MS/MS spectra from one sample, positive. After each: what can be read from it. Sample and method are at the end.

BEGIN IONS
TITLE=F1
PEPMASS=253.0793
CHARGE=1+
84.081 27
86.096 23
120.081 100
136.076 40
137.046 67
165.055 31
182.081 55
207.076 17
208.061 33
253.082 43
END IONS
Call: Main product ions: 208.061 C10H10NO4+, 182.081 C9H12NO3+, 136.076 C8H10NO+, 120.081 C8H10N+. Best ion formula, uncertain: C11H13N2O5+. Estimated probability 0.58. Eluted at 0.5 min.
Structure candidates for C11H12N2O5 [M+H]+, most likely first: NC(=O)C(=O)NC(Cc1ccc(O)cc1)C(=O)O (in silico) 0.12; something else 0.88

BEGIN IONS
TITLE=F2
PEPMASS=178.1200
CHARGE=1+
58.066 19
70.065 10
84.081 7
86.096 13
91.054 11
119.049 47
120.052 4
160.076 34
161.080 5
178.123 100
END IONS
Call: Fragment formulas: 119.049 C8H7O+, 91.054 C7H7+, 86.096 C5H12N+, 58.066 C3H8N+. Likely formula C11H15NO ([M+H]+, ion C11H16NO+). Estimated probability 0.88. Eluted at 0.5 min.

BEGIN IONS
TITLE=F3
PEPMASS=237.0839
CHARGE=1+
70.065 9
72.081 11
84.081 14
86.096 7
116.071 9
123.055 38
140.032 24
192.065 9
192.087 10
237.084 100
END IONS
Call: Main product ions: 140.032 C4H7NNaO3+, 123.055 C6H7N2O+. Best ion formula, uncertain: C9H14N2NaO4+. Estimated probability 0.74. Eluted at 0.5 min.

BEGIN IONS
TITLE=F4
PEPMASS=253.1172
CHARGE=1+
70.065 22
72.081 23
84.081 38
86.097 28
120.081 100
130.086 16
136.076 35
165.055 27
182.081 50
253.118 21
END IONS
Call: Fragments: 182.081 C9H12NO3+, 120.081 C8H10N+. [M+H]+ of C12H16N2O4; a weak lead is H-Phe-Ser-OH, NC(Cc1ccccc1)C(=O)NC(CO)C(=O)O or something close to it. Likely class: Carboxylic acids and derivatives. Estimated probability 0.52. Eluted at 0.5 min.
Structure candidates for C12H16N2O4 [M+H]+, most likely first: H-Phe-Ser-OH, NC(Cc1ccccc1)C(=O)NC(CO)C(=O)O 0.40; CC(N)C(=O)NC(Cc1ccc(O)cc1)C(=O)O 0.07; something else 0.53

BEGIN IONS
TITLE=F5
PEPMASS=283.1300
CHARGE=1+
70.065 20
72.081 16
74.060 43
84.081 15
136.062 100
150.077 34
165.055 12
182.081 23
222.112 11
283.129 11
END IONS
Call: Fragments: 182.081 C9H12NO3+, 74.060 C3H8NO+, 72.081 C4H10N+, 70.065 C4H8N+. Composition C13H19N2O5+; not identified further. Eluted at 0.5 min.

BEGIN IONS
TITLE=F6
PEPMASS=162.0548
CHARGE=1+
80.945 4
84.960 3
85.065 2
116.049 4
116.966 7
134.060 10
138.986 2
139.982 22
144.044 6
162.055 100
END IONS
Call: Likely formula C9H7NO2 ([M+H]+, ion C9H8NO2+). Eluted at 0.5 min.

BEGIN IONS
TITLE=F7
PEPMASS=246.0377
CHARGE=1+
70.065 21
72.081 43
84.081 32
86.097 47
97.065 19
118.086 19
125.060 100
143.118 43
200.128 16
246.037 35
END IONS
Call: Composition C10H9NNaO5+; not identified further. Another ion of the same compound would help confirm this. Some main peaks are unassigned, so the spectrum may be mixed. Eluted at 0.5 min.

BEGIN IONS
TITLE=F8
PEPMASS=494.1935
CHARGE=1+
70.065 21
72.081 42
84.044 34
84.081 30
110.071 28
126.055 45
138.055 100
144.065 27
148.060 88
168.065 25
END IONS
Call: Fragments with one fitting formula: 84.081 C5H10N+, 84.044 C4H6NO+, 72.081 C4H10N+. Often a marker: 84.081 (lysine or pipecolate immonium), 84.044 (glutamate or glutamine fragment); isomers are possible. Eluted at 0.5 min.

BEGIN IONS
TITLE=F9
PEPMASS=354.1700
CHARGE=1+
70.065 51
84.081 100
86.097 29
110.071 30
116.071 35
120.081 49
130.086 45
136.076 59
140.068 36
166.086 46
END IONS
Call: Assigned ions: 136.076 C8H10NO+, 84.081 C5H10N+. Best ion formula, uncertain: C21H24NO4+. Estimated probability 0.60. Eluted at 0.5 min.

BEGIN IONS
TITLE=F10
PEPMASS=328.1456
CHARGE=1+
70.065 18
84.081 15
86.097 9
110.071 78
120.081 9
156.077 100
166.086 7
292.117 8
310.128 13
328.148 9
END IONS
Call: Fragments with one fitting formula: 86.097 C5H12N+, 84.081 C5H10N+, 70.065 C4H8N+. Often a marker: 84.081 (lysine or pipecolate immonium), 70.065 (proline immonium); isomers are possible. Eluted at 0.6 min.

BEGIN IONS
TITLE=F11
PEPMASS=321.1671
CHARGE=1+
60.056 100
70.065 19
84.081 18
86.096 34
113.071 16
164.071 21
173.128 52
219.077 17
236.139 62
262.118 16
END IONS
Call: Ranked ion formulas (unconfirmed): C14H21N6O3+ 0.18. Fragments with one fitting formula: 86.096 C5H12N+, 84.081 C5H10N+, 70.065 C4H8N+. Often a marker: 86.096 (leucine or isoleucine immonium), 84.081 (lysine or pipecolate immonium), 70.065 (proline immonium); isomers are possible. Eluted at 0.6 min.

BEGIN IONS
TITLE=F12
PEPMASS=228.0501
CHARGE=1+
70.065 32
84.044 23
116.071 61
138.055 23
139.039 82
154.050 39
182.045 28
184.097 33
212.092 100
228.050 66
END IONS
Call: Likely formula C9H9NO6 ([M+H]+, ion C9H10NO6+). Eluted at 0.6 min.

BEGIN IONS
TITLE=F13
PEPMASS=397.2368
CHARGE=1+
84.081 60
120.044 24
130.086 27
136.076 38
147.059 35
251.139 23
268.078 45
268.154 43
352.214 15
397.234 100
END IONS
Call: Mass differences fit CH3NO to 352.214. Fragments with one fitting formula: 84.081 C5H10N+. Often a marker: 84.081 (lysine or pipecolate immonium); isomers are possible. Eluted at 0.6 min.

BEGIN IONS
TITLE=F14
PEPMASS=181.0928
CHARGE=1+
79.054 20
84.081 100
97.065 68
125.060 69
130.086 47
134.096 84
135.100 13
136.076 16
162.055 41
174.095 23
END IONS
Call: Fragments with one fitting formula: 134.096 C9H12N+. Eluted at 0.6 min.

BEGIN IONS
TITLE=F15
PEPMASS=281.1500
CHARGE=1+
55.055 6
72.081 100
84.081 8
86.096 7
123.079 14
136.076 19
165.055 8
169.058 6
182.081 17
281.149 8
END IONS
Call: Assigned ions: 136.076 C8H10NO+, 72.081 C4H10N+. Likely Val-Tyr, CC(C)C(N)C(=O)NC(Cc1ccc(O)cc1)C(=O)O or a close isomer (C14H20N2O4, [M+H]+). Likely class: Carboxylic acids and derivatives. Estimated probability 0.73. Eluted at 0.6 min.
Structure candidates for C14H20N2O4 [M+H]+, most likely first: Val-Tyr, CC(C)C(N)C(=O)NC(Cc1ccc(O)cc1)C(=O)O 0.73; something else 0.27

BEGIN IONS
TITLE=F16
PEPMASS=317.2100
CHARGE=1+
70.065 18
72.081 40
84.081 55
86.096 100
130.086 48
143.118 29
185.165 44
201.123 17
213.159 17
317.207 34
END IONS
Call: Assigned ions: 86.096 C5H12N+, 84.081 C5H10N+. Likely formula C15H28N2O5 ([M+H]+, ion C15H29N2O5+). Estimated probability 0.74. Eluted at 0.6 min.
Structure candidates for C15H28N2O5 [M+H]+, most likely first: 9-[[(5S)-5-amino-5-carboxypentyl]amino]-9-oxononanoic acid, NC(CCCCNC(=O)CCCCCCCC(=O)O)C(=O)O 0.07; 9-[[(1S)-5-amino-1-carboxypentyl]amino]-9-oxononanoic acid, NCCCCC(NC(=O)CCCCCCCC(=O)O)C(=O)O (in silico) 0.05; something else 0.88

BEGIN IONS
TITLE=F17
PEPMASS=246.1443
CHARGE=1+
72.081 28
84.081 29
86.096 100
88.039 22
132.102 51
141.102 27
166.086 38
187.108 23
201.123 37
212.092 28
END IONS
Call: Likely formula C10H19N3O4 ([M+H]+, ion C10H20N3O4+). Likely class: Carboxylic acids and derivatives. Estimated probability 0.96. Eluted at 0.7 min.
Structure candidates for C10H19N3O4 [M+H]+, most likely first: Asn-Leu, CC(C)CC(NC(=O)C(N)CC(N)=O)C(=O)O 0.12; Asparaginyl-Isoleucine, CCC(C)C(NC(=O)C(N)CC(N)=O)C(=O)O 0.04; something else 0.84

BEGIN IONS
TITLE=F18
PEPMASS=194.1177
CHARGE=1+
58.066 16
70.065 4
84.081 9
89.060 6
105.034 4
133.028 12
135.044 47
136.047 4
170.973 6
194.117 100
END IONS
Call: Main product ions: 135.044 C8H7O2+, 105.034 C7H5O+, 84.081 C5H10N+, 70.065 C4H8N+, 58.066 C3H8N+. Likely formula C11H15NO2 ([M+H]+, ion C11H16NO2+). Estimated probability 0.86. Eluted at 0.7 min.
Structure candidates for C11H15NO2 [M+H]+, most likely first: 1,3-Benzodioxolylbutanamine, CCC(N)Cc1ccc2c(c1)OCO2 0.04; CC(N)CCc1ccc2cc1OCO2 0.03; Butyl 4-aminobenzoate, CCCCOC(=O)c1ccc(N)cc1 0.03; something else 0.90

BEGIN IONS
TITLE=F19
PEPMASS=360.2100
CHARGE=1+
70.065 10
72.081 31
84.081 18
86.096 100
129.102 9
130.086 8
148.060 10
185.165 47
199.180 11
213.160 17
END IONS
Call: Fragment formulas: 185.165 C10H21N2O+, 86.096 C5H12N+. [M+H]+ of C16H29N3O6; a weak lead is Leu-Val-Glu, CC(C)CC(N)C(=O)NC(C(=O)NC(CCC(=O)O)C(=O)O)C(C)C or something close to it. Likely class: Polypeptides. Estimated probability 0.50. Eluted at 0.7 min.
Structure candidates for C16H29N3O6 [M+H]+, most likely first: Leu-Val-Glu, CC(C)CC(N)C(=O)NC(C(=O)NC(CCC(=O)O)C(=O)O)C(C)C 0.08; Val-Leu-Glu, CC(C)CC(NC(=O)C(N)C(C)C)C(=O)NC(CCC(=O)O)C(=O)O 0.06; something else 0.86

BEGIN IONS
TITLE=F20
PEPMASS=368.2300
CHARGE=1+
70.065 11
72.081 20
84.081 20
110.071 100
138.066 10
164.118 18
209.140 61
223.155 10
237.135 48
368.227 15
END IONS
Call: Main product ions: 237.135 C11H17N4O2+, 209.140 C10H17N4O+, 110.071 C5H8N3+. Likely formula C17H29N5O4 ([M+H]+, ion C17H30N5O4+). Estimated probability 1.00. Eluted at 0.7 min.
Structure candidates for C17H29N5O4 [M+H]+, most likely first: CCC(C)C(NC(=O)C(NC(=O)C(N)Cc1cnc[nH]1)C(C)C)C(=O)O 0.17; CC(C)CC(NC(=O)C(NC(=O)C(N)Cc1cnc[nH]1)C(C)C)C(=O)O 0.06; something else 0.77

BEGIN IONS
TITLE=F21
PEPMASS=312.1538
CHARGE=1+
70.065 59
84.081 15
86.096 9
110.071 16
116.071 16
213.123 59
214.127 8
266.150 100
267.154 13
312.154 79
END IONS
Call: Likely formula C12H23N3O5 ([M+Na]+, ion C12H23N3NaO5+). Another ion of the same compound would help confirm this. Estimated probability 0.71. Eluted at 0.7 min.

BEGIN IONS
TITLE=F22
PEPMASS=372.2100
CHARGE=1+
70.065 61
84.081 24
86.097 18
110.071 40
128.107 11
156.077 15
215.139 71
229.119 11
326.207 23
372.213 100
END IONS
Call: Main product ions: 215.139 C10H19N2O3+, 110.071 C5H8N3+, 84.081 C5H10N+, 70.065 C4H8N+. Best ion formula, uncertain: C17H30N3O6+. Estimated probability 0.72. Eluted at 0.7 min.

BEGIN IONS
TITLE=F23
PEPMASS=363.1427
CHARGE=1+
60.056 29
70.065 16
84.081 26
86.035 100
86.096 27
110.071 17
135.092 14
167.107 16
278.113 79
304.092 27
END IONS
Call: Fragments with one fitting formula: 86.096 C5H12N+, 84.081 C5H10N+, 70.065 C4H8N+. Often a marker: 86.096 (leucine or isoleucine immonium), 84.081 (lysine or pipecolate immonium), 70.065 (proline immonium); isomers are possible. Eluted at 0.7 min.

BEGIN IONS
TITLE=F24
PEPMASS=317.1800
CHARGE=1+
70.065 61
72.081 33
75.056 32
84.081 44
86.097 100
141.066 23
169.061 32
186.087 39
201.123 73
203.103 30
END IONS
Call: Assigned ions: 201.123 C9H17N2O3+, 86.097 C5H12N+. Likely formula C13H24N4O5 ([M+H]+, ion C13H25N4O5+). Estimated probability 0.79. Eluted at 0.7 min.

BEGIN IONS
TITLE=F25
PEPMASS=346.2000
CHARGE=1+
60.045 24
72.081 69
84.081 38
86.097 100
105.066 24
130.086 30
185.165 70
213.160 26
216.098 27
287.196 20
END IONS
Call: Fragment formulas: 216.098 C8H14N3O4+, 185.165 C10H21N2O+, 130.086 C6H12NO2+, 86.097 C5H12N+, 84.081 C5H10N+, 72.081 C4H10N+. Likely formula C15H27N3O6 ([M+H]+, ion C15H28N3O6+). Likely class: Polypeptides. Estimated probability 0.97. Eluted at 0.7 min.
Structure candidates for C15H27N3O6 [M+H]+, most likely first: Val-Leu-Asp, CC(C)CC(NC(=O)C(N)C(C)C)C(=O)NC(CC(=O)O)C(=O)O 0.11; Val-Ile-Asp, CCC(C)C(NC(=O)C(N)C(C)C)C(=O)NC(CC(=O)O)C(=O)O 0.05; Leu-Val-Asp, CC(C)CC(N)C(=O)NC(C(=O)NC(CC(=O)O)C(=O)O)C(C)C 0.03; something else 0.81

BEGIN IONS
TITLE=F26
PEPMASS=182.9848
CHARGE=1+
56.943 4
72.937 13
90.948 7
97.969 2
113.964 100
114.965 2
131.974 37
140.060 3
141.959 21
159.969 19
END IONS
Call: Reads as inorganic or metal-containing ion. Estimated probability 0.80. Eluted at 0.7 min.

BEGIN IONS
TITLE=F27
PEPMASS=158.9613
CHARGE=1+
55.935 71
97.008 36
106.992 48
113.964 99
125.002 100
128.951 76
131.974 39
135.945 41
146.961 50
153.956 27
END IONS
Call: Reads as inorganic or metal-containing ion. Estimated probability 0.80. Eluted at 0.7 min.

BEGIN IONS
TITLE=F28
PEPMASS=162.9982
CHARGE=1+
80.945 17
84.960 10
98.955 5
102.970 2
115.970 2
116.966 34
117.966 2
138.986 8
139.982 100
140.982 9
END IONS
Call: Reads as inorganic or metal-containing ion. Estimated probability 0.80. Eluted at 0.7 min.

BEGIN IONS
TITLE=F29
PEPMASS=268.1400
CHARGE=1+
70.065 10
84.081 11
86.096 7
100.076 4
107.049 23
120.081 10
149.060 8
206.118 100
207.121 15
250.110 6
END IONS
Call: Fragments with one fitting formula: 120.081 C8H10N+, 84.081 C5H10N+, 70.065 C4H8N+. Eluted at 0.7 min.

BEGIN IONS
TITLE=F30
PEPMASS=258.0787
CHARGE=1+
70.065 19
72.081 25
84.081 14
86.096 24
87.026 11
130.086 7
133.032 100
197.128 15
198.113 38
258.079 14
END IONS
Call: Best ion formula, uncertain: C11H16NO4S+. This spectrum alone may not be enough to confirm it. Estimated probability 0.63. Eluted at 0.7 min.

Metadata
Organism or sample type: Mus musculus
MS platform: Q Exactive
Preparation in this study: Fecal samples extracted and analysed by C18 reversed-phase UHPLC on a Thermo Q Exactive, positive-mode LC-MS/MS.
Strain: C57BL/6N
Time: before sleep disruption
Treatment: control (no sleep disruption)
Medium: regular chow diet
Latitude and longitude as deposited: 42.06 N, 87.67 W
Material: feces
Method: C18 RP UHPLC, Q Exactive, positive mode
Project: ONR MouseStudy
Repository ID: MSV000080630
